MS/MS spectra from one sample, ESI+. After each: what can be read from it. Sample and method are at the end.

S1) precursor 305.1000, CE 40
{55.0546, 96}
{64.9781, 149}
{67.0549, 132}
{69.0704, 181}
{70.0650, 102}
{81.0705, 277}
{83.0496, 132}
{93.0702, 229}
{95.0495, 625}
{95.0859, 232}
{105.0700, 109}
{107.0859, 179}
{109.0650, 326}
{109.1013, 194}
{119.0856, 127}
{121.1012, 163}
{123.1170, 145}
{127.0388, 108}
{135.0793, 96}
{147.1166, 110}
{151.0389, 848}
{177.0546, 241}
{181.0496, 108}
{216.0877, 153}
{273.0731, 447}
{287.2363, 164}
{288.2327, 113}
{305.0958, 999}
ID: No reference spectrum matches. No formula scored well. Small ions: 147.1166 C11H15+, 123.1170 C9H15+, 121.1012 C9H13+, 119.0856 C9H11+, 109.1013 C8H13+, 109.0650 C7H9O+, 107.0859 C8H11+, 105.0700 C8H9+, 95.0859 C7H11+, 95.0495 C6H7O+, 93.0702 C7H9+, 83.0496 C5H7O+, 81.0705 C6H9+, 70.0650 C4H8N+, 69.0704 C5H9+, 67.0549 C5H7+, 55.0546 C4H7+. The spectrum may be mixed. RT = 5.7 min

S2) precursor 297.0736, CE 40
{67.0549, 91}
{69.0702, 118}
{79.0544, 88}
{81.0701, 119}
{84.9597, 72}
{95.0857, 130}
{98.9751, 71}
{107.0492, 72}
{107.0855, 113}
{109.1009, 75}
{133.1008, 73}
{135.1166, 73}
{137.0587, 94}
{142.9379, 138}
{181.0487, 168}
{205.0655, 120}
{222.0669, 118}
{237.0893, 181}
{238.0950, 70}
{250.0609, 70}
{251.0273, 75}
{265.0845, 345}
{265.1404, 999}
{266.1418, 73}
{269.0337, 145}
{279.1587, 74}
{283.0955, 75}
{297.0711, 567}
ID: Tentative composition C15H14NaO5+. The spectrum may be mixed. RT = 5.7 min

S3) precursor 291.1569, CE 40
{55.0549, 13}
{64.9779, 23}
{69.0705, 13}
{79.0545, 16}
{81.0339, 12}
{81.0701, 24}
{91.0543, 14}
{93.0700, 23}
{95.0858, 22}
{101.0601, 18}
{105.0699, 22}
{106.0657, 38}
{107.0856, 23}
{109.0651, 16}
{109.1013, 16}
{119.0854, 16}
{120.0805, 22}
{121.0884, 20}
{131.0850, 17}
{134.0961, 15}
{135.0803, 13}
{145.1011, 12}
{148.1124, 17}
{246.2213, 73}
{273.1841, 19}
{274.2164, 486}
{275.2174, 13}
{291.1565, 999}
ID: Tentative composition C15H24NaO4+. A better scan would help confirm this. The spectrum may be mixed. RT = 5.7 min

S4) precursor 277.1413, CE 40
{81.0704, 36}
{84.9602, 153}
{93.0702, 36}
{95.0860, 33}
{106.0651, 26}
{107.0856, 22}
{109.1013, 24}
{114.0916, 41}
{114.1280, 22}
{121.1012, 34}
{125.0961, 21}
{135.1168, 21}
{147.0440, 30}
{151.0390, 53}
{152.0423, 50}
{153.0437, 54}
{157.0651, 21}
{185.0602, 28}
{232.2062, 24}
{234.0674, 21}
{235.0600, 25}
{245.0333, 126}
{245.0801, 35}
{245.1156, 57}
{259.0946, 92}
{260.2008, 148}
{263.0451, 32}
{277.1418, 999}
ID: Composition C14H22NaO4+; not identified further. A better scan would help confirm this. The spectrum may be mixed. RT = 5.7 min

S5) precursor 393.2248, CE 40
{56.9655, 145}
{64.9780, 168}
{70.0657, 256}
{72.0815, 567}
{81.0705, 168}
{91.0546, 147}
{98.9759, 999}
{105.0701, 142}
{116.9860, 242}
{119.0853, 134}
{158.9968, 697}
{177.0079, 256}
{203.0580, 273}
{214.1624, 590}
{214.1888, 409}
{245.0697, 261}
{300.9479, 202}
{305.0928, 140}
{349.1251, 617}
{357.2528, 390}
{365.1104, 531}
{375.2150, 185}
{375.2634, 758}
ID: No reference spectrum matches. No formula scored well. Small ions: 119.0853 C9H11+, 105.0701 C8H9+, 91.0546 C7H7+, 81.0705 C6H9+, 72.0815 C4H10N+, 70.0657 C4H8N+. The spectrum may be mixed. RT = 5.7 min

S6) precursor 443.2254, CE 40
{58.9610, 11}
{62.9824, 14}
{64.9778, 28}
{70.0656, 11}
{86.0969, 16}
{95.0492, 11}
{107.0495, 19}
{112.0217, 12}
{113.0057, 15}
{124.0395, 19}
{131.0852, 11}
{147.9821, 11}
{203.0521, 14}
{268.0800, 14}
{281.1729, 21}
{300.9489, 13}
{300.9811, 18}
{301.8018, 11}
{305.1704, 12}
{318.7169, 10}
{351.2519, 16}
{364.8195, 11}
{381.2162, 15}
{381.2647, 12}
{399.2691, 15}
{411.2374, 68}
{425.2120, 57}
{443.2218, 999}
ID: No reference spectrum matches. No formula scored well. Precursor loses C6H10O5 to 281.1729. Small ions: 131.0852 C10H11+, 107.0495 C7H7O+, 86.0969 C5H12N+, 70.0656 C4H8N+. The spectrum may be mixed. RT = 5.7 min

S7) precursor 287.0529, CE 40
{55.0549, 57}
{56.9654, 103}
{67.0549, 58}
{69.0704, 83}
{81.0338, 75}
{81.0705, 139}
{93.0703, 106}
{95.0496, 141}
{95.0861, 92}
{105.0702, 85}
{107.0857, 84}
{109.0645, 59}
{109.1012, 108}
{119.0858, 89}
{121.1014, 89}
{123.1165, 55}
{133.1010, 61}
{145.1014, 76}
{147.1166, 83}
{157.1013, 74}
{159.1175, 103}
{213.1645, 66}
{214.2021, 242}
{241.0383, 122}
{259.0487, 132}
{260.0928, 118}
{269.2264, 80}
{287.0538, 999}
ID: Composition C13H12NaO6+; not identified further. This ion alone may not settle the call. The spectrum may be mixed. RT = 5.7 min

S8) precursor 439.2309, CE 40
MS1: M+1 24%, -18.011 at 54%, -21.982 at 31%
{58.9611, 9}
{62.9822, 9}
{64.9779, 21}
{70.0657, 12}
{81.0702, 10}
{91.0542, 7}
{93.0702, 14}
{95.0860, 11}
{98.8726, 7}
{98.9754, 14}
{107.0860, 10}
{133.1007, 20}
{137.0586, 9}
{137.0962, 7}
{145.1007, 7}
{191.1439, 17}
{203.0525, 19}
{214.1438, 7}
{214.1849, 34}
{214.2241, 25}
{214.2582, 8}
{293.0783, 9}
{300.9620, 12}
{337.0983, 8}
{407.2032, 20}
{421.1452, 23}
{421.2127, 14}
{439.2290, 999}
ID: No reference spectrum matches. No formula scored well. Small ions: 107.0860 C8H11+, 95.0860 C7H11+, 93.0702 C7H9+, 91.0542 C7H7+, 81.0702 C6H9+, 70.0657 C4H8N+. RT = 5.7 min

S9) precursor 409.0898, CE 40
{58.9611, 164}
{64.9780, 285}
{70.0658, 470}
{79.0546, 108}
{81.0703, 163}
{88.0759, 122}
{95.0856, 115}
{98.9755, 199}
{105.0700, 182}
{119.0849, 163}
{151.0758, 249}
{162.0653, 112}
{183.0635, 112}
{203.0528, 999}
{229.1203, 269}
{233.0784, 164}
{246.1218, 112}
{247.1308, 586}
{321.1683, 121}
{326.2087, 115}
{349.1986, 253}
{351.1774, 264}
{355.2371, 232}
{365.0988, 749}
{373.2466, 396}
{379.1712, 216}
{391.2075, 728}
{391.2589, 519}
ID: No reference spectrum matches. No formula scored well. Small ions: 105.0700 C8H9+, 95.0856 C7H11+, 88.0759 C4H10NO+, 81.0703 C6H9+, 79.0546 C6H7+, 70.0658 C4H8N+. The spectrum may be mixed. RT = 5.7 min

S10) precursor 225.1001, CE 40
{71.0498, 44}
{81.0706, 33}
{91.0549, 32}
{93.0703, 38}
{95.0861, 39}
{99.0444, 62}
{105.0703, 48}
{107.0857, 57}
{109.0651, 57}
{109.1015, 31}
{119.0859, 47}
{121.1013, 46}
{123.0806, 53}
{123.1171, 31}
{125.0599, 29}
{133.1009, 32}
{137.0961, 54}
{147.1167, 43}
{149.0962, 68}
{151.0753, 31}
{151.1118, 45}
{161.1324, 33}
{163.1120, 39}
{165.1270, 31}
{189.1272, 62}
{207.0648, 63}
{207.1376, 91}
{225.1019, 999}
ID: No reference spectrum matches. No formula scored well. Small ions: 133.1009 C10H13+, 123.0806 C8H11O+, 121.1013 C9H13+, 119.0859 C9H11+, 109.1015 C8H13+, 109.0651 C7H9O+, 107.0857 C8H11+, 105.0703 C8H9+, 95.0861 C7H11+, 93.0703 C7H9+, 91.0549 C7H7+, 81.0706 C6H9+, 71.0498 C4H7O+. The spectrum may be mixed. RT = 5.7 min

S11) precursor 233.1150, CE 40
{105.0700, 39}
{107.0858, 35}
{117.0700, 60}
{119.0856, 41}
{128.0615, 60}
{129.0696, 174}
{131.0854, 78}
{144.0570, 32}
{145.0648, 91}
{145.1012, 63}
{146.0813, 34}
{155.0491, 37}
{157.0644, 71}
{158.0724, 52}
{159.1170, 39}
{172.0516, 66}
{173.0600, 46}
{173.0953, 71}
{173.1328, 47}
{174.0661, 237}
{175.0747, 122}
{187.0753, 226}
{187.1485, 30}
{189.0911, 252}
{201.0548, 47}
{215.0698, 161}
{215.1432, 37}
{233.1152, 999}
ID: Likely formula C12H18O3 ([M+Na]+, ion C12H18NaO3+). The spectrum may be mixed. RT = 5.7 min

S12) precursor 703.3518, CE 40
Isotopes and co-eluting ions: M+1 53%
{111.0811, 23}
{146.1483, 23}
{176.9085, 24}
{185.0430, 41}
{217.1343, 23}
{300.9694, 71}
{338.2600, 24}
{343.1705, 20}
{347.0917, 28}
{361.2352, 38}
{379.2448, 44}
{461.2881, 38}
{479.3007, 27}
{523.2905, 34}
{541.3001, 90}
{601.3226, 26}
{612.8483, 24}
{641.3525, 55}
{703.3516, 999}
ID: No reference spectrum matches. Candidate ion formulas, none certain: C32H56NaO15+ (82% of fragment height). Precursor loses C6H10O5 to 541.3001, C6H12O6 to 523.2905. Small ions: 111.0811 C7H11O+. RT = 5.7 min

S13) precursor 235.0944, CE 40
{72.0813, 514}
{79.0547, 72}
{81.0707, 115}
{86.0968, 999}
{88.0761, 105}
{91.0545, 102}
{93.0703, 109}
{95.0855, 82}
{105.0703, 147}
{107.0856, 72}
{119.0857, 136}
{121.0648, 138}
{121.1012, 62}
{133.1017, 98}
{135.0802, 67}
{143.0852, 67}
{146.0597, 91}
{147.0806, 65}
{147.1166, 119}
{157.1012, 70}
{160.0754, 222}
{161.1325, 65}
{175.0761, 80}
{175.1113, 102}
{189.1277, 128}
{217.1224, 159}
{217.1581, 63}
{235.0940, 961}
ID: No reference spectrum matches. No formula scored well. Small ions: 147.1166 C11H15+, 143.0852 C11H11+, 133.1017 C10H13+, 121.1012 C9H13+, 119.0857 C9H11+, 107.0856 C8H11+, 105.0703 C8H9+, 95.0855 C7H11+, 93.0703 C7H9+, 91.0545 C7H7+, 88.0761 C4H10NO+, 86.0968 C5H12N+, 81.0707 C6H9+, 79.0547 C6H7+, 72.0813 C4H10N+. The spectrum may be mixed. RT = 5.7 min

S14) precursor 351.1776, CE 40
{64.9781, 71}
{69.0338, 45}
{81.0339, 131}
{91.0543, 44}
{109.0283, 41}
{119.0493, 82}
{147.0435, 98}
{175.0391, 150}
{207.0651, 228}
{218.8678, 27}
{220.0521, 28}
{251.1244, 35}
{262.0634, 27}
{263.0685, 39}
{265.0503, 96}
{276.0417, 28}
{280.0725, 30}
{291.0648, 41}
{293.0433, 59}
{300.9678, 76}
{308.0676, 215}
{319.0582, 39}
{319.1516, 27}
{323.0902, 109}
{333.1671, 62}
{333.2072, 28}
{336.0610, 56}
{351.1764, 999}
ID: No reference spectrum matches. No formula scored well. Small ions: 91.0543 C7H7+, 81.0339 C5H5O+, 69.0338 C4H5O+. The spectrum may be mixed. RT = 5.7 min

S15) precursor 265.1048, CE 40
{55.0548, 53} "C4H7+"
{67.0548, 41} "C5H7+"
{69.0702, 48} "C5H9+"
{81.0705, 89} "C6H9+"
{84.9598, 71}
{93.0701, 65} "C7H9+"
{95.0857, 59} "C7H11+"
{105.0698, 49} "C8H9+"
{107.0854, 42} "C8H11+"
{109.0646, 72} "C7H9O+"
{109.1010, 54} "C8H13+"
{119.0849, 48} "C9H11+"
{121.0281, 42} "C7H5O2+"
{122.0714, 138}
{133.1006, 55} "C10H13+"
{135.0801, 42} "C9H11O+"
{145.0645, 46} "C10H9O+"
{145.1013, 41} "C11H13+"
{163.1116, 42} "C11H15O+"
{173.0598, 71} "C11H9O2+ (CH9NaO3 lost)"
{205.0855, 47} "C12H13O3+ (H5NaO2 lost)"
{219.0808, 41}
{229.0489, 70}
{233.1149, 50}
{237.0903, 42}
{247.1308, 195}
{250.0621, 43}
{265.1047, 999} "C12H18NaO5+ precursor"
ID: Composition C12H18NaO5+; not identified further. This ion alone may not settle the call. The spectrum may be mixed. RT = 5.7 min

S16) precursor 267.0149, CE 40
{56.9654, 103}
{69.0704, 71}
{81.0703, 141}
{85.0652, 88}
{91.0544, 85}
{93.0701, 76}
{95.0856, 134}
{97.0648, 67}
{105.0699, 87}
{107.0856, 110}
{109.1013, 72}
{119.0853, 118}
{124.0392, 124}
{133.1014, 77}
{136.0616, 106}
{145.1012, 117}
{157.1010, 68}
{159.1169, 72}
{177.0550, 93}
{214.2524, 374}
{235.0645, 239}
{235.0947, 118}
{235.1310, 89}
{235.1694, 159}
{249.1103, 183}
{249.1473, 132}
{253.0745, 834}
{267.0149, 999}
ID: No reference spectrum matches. No formula scored well. Small ions: 91.0544 C7H7+. The spectrum may be mixed. RT = 5.7 min

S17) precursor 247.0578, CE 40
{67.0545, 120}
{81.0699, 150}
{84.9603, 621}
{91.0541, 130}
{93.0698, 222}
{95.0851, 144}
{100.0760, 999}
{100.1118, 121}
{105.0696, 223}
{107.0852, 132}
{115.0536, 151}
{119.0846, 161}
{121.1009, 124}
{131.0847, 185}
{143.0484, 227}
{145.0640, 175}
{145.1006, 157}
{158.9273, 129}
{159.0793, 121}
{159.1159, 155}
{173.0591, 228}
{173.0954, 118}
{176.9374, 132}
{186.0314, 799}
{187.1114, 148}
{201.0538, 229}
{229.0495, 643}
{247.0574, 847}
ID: Composition C11H12NaO5+; not identified further. This ion alone may not settle the call. The spectrum may be mixed. RT = 5.7 min

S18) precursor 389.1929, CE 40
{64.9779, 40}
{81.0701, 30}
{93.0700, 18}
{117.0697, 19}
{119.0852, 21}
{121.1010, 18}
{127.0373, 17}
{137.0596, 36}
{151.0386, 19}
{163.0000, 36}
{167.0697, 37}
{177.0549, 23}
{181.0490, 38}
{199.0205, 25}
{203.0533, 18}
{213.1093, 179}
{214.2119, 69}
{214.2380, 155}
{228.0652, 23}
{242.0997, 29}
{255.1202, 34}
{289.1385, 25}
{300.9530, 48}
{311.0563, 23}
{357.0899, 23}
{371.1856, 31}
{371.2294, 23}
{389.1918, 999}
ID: Tentative composition C20H30NaO6+. The spectrum may be mixed. RT = 5.7 min

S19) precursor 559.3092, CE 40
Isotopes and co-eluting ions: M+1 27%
{185.0422, 16} "C6H10NaO5+"
{203.0535, 12} "C6H12NaO6+"
{217.1928, 19}
{327.2124, 15}
{355.2457, 10} "C18H36NaO5+"
{379.2455, 38} "C20H36NaO5+"
{397.2562, 51} "C20H38NaO6+"
{415.2682, 14}
{457.2776, 7} "C22H42NaO8+"
{471.2538, 6}
{497.3078, 54} "C25H46NaO8+ (CH2O3 lost)"
{499.2866, 13}
{541.3006, 14} "C26H46NaO10+ (H2O lost)"
{559.3083, 999} "C26H48NaO11+ precursor"
ID: Tentative composition C26H48NaO11+. RT = 5.7 min

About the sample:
Organism: Triticum aestivum
Instrument: Thermo Q Exactive HF-X Orbitrap
Method: positive polarity, C18
Extract: 80% methanol
Material: grain
Strain: Zhengmai 7698
Run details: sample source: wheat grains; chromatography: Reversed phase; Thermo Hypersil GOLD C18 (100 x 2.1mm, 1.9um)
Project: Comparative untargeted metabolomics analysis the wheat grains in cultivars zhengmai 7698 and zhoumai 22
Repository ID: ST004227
